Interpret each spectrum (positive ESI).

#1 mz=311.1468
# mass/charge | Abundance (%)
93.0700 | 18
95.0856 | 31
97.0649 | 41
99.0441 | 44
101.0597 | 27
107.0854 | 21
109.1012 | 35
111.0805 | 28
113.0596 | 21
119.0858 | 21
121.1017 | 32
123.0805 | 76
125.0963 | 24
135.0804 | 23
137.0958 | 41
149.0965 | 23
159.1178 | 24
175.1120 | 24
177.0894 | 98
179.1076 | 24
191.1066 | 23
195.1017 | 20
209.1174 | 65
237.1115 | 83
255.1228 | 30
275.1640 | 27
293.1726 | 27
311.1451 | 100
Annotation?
Best ion formula, uncertain: C14H24NaO6+. Estimated probability 0.59. RT 7.5 min.
Annotated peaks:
  93.0700 C7H9+
  95.0856 C7H11+
  97.0649 C6H9O+
  99.0441 C5H7O2+
  101.0597 C5H9O2+
  107.0854 C8H11+
  109.1012 C8H13+
  111.0805 C7H11O+
  113.0596 C6H9O2+
  119.0858 C9H11+
  121.1017 C9H13+
  123.0805 C8H11O+
  125.0963 C8H13O+
  135.0804 C9H11O+
  137.0958 C9H13O+
  149.0965 C10H13O+
  159.1178 C12H15+
  175.1120 C12H15O+
  177.0894 C9H14NaO2+
  179.1076 C11H15O2+
  191.1066 C12H15O2+
  195.1017 C11H15O3+
  209.1174 C12H17O3+
  237.1115 C13H17O4+
  255.1228 C13H19O5+
  311.1451 C14H24NaO6+ (precursor)

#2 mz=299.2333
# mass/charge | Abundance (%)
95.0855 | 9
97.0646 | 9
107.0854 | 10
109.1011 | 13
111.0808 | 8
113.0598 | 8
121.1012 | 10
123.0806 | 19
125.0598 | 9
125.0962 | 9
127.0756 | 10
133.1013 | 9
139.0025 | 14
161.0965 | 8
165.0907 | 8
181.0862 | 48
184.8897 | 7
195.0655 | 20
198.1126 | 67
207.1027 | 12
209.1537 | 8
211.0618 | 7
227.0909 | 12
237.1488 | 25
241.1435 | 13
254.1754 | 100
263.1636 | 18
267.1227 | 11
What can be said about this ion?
Candidate ion formulas, none certain: C16H31N2O3+ (55% of fragment height). Neutral losses: C2H7N to 254.1754. By mass alone: 133.1013 C10H13+, 127.0756 C7H11O2+, 125.0962 C8H13O+, 125.0598 C7H9O2+, 123.0806 C8H11O+, 121.1012 C9H13+, 113.0598 C6H9O2+, 111.0808 C7H11O+, 109.1011 C8H13+, 107.0854 C8H11+, 97.0646 C6H9O+, 95.0855 C7H11+. RT 7.6 min.

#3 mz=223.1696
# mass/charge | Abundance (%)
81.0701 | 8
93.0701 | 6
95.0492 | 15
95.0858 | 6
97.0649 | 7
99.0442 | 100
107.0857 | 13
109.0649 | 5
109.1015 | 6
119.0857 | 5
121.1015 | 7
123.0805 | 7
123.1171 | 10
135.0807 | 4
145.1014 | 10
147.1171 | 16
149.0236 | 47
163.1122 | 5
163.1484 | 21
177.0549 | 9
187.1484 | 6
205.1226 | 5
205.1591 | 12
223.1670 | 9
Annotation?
Likely formula C14H22O2 ([M+H]+, ion C14H23O2+). Estimated probability 0.80. RT 7.6 min.
Annotated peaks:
  81.0701 C6H9+
  93.0701 C7H9+
  95.0492 C6H7O+
  95.0858 C7H11+
  97.0649 C6H9O+
  99.0442 C5H7O2+
  107.0857 C8H11+
  109.0649 C7H9O+
  109.1015 C8H13+
  119.0857 C9H11+
  121.1015 C9H13+
  123.0805 C8H11O+
  123.1171 C9H15+
  135.0807 C9H11O+
  145.1014 C11H13+
  147.1171 C11H15+
  163.1122 C11H15O+
  163.1484 C12H19+
  187.1484 C14H19+
  205.1591 C14H21O+
  223.1670 C14H23O2+ (precursor)

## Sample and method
Source given for the study: Ocean Environmental Samples
MS platform: Q Exactive
Method: Q Exactive LC-MS
Title: 220420 PlumesBlooms EnvMetabOrbi
